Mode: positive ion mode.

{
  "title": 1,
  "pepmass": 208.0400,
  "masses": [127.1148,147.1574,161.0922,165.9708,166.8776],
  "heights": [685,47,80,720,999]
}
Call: Likely inorganic or metal-containing ion. This scan alone may not settle the call. Estimated probability 0.57. Retention time: 24.3 min.

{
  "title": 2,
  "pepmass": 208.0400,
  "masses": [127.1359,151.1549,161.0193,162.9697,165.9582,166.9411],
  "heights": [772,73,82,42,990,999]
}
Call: Likely inorganic or metal-containing ion. This scan alone may not settle the call. Estimated probability 0.78. Retention time: 24.4 min.

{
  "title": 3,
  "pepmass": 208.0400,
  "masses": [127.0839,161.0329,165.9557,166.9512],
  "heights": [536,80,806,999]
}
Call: Likely inorganic or metal-containing ion. This scan alone may not settle the call. Estimated probability 0.78. Retention time: 24.4 min.

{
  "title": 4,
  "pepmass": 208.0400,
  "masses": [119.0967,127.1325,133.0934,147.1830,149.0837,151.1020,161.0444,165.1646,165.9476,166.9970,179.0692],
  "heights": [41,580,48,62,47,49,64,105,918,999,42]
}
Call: Likely inorganic or metal-containing ion. This scan alone may not settle the call. Estimated probability 0.78. Retention time: 24.4 min.

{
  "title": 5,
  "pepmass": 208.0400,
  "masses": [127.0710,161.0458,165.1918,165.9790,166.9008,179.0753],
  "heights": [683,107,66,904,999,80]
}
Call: Likely inorganic or metal-containing ion. This scan alone may not settle the call. Estimated probability 0.78. Retention time: 24.5 min.

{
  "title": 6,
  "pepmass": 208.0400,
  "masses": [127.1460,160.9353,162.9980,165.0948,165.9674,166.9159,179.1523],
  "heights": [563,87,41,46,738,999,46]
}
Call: Likely inorganic or metal-containing ion. This scan alone may not settle the call. Estimated probability 0.78. Retention time: 24.2 min.

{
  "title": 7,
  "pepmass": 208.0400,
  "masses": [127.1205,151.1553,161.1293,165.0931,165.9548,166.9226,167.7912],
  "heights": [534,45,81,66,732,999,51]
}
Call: Likely inorganic or metal-containing ion. Estimated probability 0.80. Retention time: 24.3 min.

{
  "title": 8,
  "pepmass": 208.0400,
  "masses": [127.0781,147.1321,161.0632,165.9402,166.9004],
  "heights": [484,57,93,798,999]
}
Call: Likely inorganic or metal-containing ion. This scan alone may not settle the call. Estimated probability 0.78. Retention time: 24.3 min.

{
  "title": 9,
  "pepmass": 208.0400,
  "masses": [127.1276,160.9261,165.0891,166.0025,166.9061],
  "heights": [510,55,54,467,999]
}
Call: Likely inorganic or metal-containing ion. This scan alone may not settle the call. Estimated probability 0.78. Retention time: 24.5 min.

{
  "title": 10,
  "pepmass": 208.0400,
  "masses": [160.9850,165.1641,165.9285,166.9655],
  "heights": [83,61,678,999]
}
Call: Likely inorganic or metal-containing ion. This scan alone may not settle the call. Estimated probability 0.78. Retention time: 24.3 min.

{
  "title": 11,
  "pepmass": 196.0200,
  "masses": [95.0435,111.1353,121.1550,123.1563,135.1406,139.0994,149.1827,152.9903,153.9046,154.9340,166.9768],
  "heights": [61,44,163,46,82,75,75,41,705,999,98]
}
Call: Likely inorganic or metal-containing ion. This scan alone may not settle the call. Estimated probability 0.78. Retention time: 24.3 min.

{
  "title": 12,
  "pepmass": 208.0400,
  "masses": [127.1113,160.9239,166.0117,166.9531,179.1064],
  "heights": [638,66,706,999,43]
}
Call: Likely inorganic or metal-containing ion. This scan alone may not settle the call. Estimated probability 0.76. Retention time: 24.6 min.

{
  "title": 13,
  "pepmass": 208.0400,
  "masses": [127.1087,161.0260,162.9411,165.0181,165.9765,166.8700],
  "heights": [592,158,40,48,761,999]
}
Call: Likely inorganic or metal-containing ion. This scan alone may not settle the call. Estimated probability 0.78. Retention time: 24.5 min.

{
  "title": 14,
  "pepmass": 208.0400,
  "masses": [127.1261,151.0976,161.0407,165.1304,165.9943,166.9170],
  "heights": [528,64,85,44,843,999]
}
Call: Likely inorganic or metal-containing ion. This scan alone may not settle the call. Estimated probability 0.76. Retention time: 24.2 min.

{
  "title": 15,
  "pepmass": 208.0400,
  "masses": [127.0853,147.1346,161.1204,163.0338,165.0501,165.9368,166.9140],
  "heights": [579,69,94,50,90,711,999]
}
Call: Likely inorganic or metal-containing ion. This scan alone may not settle the call. Estimated probability 0.63. Retention time: 24.3 min.

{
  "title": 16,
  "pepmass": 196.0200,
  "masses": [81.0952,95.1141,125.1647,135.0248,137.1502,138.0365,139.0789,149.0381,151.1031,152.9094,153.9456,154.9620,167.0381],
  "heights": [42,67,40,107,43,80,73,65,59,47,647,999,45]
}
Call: Likely inorganic or metal-containing ion. This scan alone may not settle the call. Estimated probability 0.78. Retention time: 24.3 min.

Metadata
Species: Thalassiosira pseudonana
Acquired on: Thermo Scientific LTQ FT Ultra
Sample metadata: extract: 90:10 water:acetonitrile; method: reverse phase LC, LTQ FT Ultra, ESI positive
Project: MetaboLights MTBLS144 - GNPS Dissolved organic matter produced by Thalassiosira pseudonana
